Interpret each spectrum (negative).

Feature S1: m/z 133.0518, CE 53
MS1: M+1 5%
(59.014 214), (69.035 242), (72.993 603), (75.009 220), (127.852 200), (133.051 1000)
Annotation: Tentative composition C6H5N4-. Some main peaks are unassigned, so the spectrum may be mixed. Observed at 2.1 min.

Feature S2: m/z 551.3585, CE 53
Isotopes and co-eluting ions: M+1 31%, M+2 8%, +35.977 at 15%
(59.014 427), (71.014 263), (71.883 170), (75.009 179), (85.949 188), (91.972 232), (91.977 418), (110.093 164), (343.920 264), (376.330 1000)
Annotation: Tentative composition C31H51O8-. This scan alone may not settle the call. Some main peaks are unassigned, so the spectrum may be mixed. Observed at 2.8 min.

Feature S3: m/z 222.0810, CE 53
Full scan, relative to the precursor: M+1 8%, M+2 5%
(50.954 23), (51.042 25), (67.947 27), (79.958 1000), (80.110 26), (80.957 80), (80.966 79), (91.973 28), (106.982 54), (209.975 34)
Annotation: Reads as inorganic or metal-containing ion. Observed at 2.4 min.

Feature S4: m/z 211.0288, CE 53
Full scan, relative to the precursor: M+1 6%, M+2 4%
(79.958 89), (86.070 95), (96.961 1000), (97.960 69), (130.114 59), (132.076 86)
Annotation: Reads as inorganic or metal-containing ion. Observed at 2.2 min.

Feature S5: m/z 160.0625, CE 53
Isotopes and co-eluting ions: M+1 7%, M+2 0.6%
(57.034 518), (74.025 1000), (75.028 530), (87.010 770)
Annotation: Tentative composition C7H6N5-. Some main peaks are unassigned, so the spectrum may be mixed. Observed at 2.5 min.

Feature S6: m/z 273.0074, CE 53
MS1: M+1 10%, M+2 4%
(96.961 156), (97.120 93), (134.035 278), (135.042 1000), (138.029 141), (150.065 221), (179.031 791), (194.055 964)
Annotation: Tentative composition C10H9O7S-. Some main peaks are unassigned, so the spectrum may be mixed. Observed at 2.9 min.

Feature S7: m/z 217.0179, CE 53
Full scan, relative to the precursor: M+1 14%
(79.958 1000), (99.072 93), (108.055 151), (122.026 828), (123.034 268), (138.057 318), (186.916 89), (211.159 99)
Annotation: Tentative composition C8H9O5S-. This scan alone may not settle the call. Some main peaks are unassigned, so the spectrum may be mixed. Observed at 2.6 min.

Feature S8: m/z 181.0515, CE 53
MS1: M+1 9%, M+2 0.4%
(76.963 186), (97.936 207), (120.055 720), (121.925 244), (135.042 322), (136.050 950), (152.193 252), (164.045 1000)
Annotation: Tentative composition C9H9O4-. Some main peaks are unassigned, so the spectrum may be mixed. Observed at 2.4 min.

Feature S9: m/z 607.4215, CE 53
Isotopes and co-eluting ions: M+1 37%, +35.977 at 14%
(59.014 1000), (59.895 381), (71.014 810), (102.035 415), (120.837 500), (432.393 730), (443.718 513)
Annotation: Tentative composition C35H59O8-. This scan alone may not settle the call. Observed at 2.6 min.

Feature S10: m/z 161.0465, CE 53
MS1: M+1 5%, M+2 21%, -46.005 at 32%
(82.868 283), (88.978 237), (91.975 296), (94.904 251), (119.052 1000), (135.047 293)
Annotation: Tentative composition C7H5N4O-. This scan alone may not settle the call. Some main peaks are unassigned, so the spectrum may be mixed. Observed at 2.4 min.

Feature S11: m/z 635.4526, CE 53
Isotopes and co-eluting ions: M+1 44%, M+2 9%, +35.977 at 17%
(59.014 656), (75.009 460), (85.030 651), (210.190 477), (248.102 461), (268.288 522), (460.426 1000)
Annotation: Tentative composition C37H63O8-. This scan alone may not settle the call. Observed at 2.5 min.

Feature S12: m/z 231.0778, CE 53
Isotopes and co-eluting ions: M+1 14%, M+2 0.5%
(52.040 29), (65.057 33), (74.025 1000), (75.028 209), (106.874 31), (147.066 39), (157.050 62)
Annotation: Ranked ion formulas (unconfirmed): C12H11N2O3- (41% of fragment height). Observed at 1.9 min.

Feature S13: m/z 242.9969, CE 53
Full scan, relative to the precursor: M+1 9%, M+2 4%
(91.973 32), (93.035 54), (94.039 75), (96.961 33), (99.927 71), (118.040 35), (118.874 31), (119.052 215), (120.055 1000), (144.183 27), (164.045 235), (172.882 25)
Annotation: Ion formula C9H7O6S-; adduct and structure open. This scan alone may not settle the call. Some main peaks are unassigned, so the spectrum may be mixed. Observed at 2.9 min.

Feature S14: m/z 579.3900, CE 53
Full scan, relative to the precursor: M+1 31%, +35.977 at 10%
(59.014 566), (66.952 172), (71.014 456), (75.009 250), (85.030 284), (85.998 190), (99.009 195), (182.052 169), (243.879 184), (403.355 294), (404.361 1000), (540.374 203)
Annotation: Ion formula C33H55O8-; adduct and structure open. This scan alone may not settle the call. Observed at 2.6 min.

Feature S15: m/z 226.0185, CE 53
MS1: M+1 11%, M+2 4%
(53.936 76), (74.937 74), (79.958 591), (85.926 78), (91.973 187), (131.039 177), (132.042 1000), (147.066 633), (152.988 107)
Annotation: Tentative composition C9H8NO4S-. Observed at 3.0 min.

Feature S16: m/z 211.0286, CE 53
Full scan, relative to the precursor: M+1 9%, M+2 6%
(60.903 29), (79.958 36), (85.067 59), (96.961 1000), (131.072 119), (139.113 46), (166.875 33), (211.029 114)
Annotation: Reads as inorganic or metal-containing ion. Observed at 2.1 min.

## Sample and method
Organism or sample type: Rattus norvegicus
MS platform: Thermo Q Exactive Orbitrap
Study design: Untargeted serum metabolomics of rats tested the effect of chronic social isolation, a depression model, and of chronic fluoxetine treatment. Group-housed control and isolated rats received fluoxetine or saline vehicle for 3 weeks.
Material: serum
Time: 3 weeks treatment
Treatment: vehicle (saline)
Health: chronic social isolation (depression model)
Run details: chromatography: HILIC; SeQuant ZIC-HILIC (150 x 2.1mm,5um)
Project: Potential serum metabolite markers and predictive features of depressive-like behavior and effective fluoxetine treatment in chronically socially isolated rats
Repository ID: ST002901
